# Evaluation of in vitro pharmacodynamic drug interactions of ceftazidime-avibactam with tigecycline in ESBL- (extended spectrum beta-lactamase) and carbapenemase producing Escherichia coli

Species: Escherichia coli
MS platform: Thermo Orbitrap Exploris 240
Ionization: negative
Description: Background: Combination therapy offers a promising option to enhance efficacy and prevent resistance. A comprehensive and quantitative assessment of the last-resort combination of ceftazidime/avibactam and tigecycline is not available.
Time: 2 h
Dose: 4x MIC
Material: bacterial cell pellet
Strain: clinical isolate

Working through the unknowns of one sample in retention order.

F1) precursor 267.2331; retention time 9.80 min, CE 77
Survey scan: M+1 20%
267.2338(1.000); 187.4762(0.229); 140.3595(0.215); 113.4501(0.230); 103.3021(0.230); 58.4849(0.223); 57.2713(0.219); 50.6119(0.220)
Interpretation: Best ion formula, uncertain: C17H31O2-. A better scan would help confirm this. Much of the strong signal is not assigned to this ion.

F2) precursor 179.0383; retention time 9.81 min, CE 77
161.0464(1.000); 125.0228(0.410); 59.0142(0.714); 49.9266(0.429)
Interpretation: Ion formula C6H11O4S-; adduct and structure open. A better scan would help confirm this. Much of the strong signal is not assigned to this ion. The spectrum may be mixed.

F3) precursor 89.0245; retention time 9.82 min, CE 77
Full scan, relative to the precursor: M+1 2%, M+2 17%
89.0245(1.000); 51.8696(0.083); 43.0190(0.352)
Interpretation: Ion formula C3H5O3-; adduct and structure open. A better scan would help confirm this.
Fragment ions: m/z 43.0190 C2H3O- (CH2O2 lost); m/z 89.0245 C3H5O3- precursor

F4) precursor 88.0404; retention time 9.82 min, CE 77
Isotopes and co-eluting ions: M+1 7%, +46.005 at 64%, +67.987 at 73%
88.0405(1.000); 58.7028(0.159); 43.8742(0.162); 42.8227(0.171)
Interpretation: Ion formula C3H6NO2-; adduct and structure open. A better scan would help confirm this.

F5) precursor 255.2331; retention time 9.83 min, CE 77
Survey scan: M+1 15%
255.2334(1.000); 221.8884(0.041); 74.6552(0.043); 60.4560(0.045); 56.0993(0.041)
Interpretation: Best ion formula, uncertain: C16H31O2-. A better scan would help confirm this.

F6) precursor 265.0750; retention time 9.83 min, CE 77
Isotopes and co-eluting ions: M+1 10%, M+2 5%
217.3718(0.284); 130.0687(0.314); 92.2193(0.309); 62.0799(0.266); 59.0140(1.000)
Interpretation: Best ion formula, uncertain: C10H17O6S-. A better scan would help confirm this. Much of the strong signal is not assigned to this ion.

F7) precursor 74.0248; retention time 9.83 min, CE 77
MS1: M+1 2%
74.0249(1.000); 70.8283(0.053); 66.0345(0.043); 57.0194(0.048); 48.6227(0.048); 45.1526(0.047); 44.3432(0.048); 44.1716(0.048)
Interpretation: Best ion formula, uncertain: C2H4NO2-. May be an in-source fragment.

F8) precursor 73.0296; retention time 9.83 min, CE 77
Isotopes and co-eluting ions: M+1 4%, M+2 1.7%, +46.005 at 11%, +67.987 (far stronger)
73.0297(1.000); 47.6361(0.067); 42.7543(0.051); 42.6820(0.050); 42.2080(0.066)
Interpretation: Ion formula C3H5O2-; adduct and structure open. A better scan would help confirm this.

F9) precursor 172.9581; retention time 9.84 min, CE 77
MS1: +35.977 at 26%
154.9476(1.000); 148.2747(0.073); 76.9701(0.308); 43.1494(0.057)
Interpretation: Ion formula C2H5O5S2-; adduct and structure open. A better scan would help confirm this.
Fragment ions: m/z 76.9701 CHO2S- (CH4O3S lost); m/z 154.9476 C2H3O4S2- (H2O lost)

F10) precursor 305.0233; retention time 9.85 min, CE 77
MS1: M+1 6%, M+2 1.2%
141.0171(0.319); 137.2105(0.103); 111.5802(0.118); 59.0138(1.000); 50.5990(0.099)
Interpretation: Reads as salt cluster ion (C8H12O8Na3-).

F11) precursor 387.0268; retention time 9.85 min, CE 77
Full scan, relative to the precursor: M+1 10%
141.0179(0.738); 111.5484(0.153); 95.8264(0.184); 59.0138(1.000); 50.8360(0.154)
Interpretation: Reads as salt cluster ion (C10H15O10Na4-).

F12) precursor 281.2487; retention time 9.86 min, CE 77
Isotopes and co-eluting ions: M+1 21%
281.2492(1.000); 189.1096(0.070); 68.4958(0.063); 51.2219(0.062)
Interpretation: Best ion formula, uncertain: C18H33O2-. A better scan would help confirm this.

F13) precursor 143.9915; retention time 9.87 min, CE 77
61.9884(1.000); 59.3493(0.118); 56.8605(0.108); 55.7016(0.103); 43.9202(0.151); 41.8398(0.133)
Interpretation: Reads as salt cluster ion (C2H3NO5Na-). A better scan would help confirm this.

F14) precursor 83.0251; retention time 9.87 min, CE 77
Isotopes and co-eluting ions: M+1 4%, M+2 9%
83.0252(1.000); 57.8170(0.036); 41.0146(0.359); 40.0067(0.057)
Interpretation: Ion C3H3N2O-, likely [M-H]- of C3H4N2O; structure open.
Chance of each structure for C3H4N2O [M-H]-: N-cyanoacetamide, CC(=O)NC#N, p=45%; not listed, p=55%

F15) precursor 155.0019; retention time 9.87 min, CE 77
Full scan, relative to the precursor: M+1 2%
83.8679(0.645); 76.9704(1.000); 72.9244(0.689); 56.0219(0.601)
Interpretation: Best ion formula, uncertain: C3H7O5S-. A better scan would help confirm this.

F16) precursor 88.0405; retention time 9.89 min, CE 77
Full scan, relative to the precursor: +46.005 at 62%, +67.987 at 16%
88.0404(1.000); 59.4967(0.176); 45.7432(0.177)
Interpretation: Ion formula C3H6NO2-; adduct and structure open. A better scan would help confirm this.

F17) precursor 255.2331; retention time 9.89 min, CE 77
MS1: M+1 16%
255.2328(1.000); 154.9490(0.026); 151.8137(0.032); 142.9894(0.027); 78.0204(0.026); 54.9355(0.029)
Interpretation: Ion formula C16H31O2-; adduct and structure open.

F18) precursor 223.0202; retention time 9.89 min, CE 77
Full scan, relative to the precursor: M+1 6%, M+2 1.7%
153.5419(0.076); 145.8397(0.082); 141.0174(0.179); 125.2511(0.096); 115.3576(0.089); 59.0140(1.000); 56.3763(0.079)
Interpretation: Reads as salt cluster ion (C6H9O6Na2-). A better scan would help confirm this.

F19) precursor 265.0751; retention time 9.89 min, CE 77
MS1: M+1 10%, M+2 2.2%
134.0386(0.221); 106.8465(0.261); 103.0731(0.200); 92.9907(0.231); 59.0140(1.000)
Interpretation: Best ion formula, uncertain: C10H17O6S-. A better scan would help confirm this.
Fragment ions: m/z 59.0140 C2H3O2-
